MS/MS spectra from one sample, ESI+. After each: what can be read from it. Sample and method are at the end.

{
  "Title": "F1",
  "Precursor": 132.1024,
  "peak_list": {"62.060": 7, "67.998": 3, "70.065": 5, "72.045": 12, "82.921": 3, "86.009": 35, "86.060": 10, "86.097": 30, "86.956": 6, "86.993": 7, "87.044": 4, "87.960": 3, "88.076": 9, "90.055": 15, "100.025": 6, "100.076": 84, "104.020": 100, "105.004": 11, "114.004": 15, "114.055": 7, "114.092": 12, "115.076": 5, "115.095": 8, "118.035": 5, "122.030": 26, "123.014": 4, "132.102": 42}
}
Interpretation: Likely formula C6H13NO2 ([M+H]+, ion C6H14NO2+). It comes off at 254 s.

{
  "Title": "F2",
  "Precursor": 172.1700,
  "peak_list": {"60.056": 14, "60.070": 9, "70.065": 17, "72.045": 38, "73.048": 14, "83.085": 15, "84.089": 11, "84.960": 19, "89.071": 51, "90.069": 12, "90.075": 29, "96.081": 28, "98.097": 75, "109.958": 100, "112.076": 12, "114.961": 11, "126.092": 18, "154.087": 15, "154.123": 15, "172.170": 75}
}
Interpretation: Best ion formula, uncertain: C10H22NO+. It comes off at 250 s.

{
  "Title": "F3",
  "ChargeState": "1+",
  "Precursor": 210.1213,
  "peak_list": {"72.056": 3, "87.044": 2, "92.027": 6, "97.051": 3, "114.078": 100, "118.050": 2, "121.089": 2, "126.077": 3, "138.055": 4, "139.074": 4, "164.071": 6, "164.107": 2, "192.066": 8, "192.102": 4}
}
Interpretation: Best ion formula, uncertain: C6H12N9+. The call may need more than this one scan. It comes off at 256 s.

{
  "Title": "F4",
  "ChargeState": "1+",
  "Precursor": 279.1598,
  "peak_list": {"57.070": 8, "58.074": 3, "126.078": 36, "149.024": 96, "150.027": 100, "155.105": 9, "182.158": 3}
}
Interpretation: Ion formula C16H23O4+; adduct and structure open. Much of the strong signal is not assigned to this ion. It comes off at 252 s.

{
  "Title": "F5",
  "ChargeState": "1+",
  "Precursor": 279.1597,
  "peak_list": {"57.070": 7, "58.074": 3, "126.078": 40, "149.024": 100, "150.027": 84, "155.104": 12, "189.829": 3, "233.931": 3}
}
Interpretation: Tentatively Dibutyl phthalate, CCCCOC(=O)c1ccccc1C(=O)OCCCC or a related isomer (C16H22O4, [M+H]+). Much of the strong signal is not assigned to this ion. It comes off at 257 s.

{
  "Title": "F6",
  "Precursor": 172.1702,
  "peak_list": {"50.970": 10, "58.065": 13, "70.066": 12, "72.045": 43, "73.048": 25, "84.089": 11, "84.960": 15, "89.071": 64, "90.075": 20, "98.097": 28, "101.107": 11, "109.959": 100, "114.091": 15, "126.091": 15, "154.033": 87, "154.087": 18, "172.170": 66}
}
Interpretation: Best ion formula, uncertain: C10H22NO+. The call may need more than this one scan. It comes off at 255 s.

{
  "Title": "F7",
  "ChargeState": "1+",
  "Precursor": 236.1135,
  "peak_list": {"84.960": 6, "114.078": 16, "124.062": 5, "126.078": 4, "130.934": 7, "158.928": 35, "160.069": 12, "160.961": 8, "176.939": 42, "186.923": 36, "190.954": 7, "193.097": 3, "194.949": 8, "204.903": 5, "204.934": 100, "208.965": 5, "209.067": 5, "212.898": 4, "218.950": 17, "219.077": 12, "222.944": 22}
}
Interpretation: Reads as inorganic or metal-containing ion. It comes off at 250 s.

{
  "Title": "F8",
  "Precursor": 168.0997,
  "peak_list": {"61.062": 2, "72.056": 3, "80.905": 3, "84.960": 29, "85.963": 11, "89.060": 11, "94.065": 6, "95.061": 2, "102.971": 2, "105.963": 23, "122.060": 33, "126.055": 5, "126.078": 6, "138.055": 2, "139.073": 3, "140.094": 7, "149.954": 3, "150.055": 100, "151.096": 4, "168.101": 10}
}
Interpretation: Best ion formula, uncertain: C5H10N7+. The call may need more than this one scan. Much of the strong signal is not assigned to this ion. It comes off at 255 s.

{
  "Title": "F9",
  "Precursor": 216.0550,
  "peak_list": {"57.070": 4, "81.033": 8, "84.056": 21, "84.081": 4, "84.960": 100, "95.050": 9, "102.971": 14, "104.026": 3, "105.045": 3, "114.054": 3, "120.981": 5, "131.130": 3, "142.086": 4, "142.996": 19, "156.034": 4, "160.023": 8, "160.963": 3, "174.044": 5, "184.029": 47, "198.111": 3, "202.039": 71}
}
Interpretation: Reads as calcium adduct ion (CaC7H14NO4+). It comes off at 253 s.

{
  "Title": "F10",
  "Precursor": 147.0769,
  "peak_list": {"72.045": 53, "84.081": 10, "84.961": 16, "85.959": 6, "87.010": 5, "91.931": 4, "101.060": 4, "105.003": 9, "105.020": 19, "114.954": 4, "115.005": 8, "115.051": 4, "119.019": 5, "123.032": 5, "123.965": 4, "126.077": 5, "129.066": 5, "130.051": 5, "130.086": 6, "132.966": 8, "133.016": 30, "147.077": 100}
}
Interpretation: Likely formula C5H10N2O3 ([M+H]+, ion C5H11N2O3+). It comes off at 255 s.

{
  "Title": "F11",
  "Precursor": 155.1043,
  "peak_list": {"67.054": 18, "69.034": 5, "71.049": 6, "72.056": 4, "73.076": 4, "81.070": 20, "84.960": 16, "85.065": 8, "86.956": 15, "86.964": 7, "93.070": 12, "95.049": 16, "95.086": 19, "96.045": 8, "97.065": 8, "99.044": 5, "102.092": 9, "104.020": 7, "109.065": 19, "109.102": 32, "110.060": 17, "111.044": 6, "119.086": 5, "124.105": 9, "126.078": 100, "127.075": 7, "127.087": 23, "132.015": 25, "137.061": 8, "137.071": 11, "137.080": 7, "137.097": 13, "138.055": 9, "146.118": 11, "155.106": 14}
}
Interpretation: Ion formula C5H11N6+; adduct and structure open. This ion alone may not settle the call. It comes off at 250 s.

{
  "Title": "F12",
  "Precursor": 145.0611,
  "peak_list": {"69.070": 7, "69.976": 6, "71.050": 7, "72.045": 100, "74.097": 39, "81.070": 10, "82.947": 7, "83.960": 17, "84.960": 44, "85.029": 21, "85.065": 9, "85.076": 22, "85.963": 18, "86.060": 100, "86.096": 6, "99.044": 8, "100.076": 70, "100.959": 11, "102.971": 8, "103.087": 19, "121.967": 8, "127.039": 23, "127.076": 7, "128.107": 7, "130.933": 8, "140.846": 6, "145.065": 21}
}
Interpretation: Best ion formula, uncertain: C5H9N2O3+. It comes off at 254 s.
Peak formulas, by exact mass: 86.060: C4H8NO+ loss of CHNO2 | 85.029: C4H5O2+ loss of CH4N2O | 72.045: C3H6NO+ loss of C2H3NO2 | 71.050: C4H7O+ loss of CH2N2O2

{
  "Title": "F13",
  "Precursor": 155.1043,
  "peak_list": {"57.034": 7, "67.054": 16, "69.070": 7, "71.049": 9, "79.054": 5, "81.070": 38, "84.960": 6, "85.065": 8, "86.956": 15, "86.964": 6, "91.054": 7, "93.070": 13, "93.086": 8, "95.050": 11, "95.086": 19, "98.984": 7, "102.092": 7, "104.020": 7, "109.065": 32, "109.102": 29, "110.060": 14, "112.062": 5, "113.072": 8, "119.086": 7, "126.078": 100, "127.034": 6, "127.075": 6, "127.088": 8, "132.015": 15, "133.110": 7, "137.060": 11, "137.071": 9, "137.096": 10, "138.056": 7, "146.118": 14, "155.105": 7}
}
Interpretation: Best ion formula, uncertain: C5H11N6+. This ion alone may not settle the call. It comes off at 254 s.

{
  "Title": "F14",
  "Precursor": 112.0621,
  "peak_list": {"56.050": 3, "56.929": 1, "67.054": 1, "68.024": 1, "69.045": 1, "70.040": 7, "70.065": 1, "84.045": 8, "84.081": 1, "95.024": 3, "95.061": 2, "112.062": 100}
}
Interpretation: Ion formula C3H6N5+; adduct and structure open. It comes off at 250 s.

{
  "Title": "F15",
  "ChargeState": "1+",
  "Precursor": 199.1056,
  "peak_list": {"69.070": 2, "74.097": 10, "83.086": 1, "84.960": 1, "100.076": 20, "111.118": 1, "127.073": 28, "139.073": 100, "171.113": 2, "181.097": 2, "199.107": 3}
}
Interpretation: Best ion formula, uncertain: C5H11N8O+. It comes off at 257 s.
Chance of each structure for C5H10N8O [M+H]+: 16% NC(=O)NCNc1nc(N)nc(N)n1 (in silico) | 84% something else

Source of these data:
Acquired on: Q Exactive
Study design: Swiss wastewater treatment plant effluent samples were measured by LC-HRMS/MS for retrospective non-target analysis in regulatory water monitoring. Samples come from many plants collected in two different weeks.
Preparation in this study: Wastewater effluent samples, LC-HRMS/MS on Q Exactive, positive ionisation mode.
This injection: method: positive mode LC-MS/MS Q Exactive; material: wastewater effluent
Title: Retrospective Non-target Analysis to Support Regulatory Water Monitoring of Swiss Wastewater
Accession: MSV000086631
